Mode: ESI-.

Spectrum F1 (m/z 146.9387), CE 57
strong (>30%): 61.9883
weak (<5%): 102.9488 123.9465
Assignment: Likely inorganic or metal-containing ion. A better scan would help confirm this. The spectrum may be mixed. Eluted at 721 s.

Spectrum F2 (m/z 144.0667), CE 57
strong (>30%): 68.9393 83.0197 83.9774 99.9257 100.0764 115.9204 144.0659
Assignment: Ion formula C6H10NO3-; adduct and structure open. A better scan would help confirm this. Eluted at 722 s.

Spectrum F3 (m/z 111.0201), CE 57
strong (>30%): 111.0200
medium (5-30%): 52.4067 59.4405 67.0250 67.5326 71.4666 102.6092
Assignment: Ion formula C4H3N2O2-; adduct and structure open. A better scan would help confirm this. Some main peaks are unassigned, so the spectrum may be mixed. Eluted at 721 s.

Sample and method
Organism listed for the study: Eggerthella lenta
Mass spectrometer: Thermo Q Exactive HF hybrid Orbitrap
This injection: time: 44; arg group: HR; strain: c
Dataset: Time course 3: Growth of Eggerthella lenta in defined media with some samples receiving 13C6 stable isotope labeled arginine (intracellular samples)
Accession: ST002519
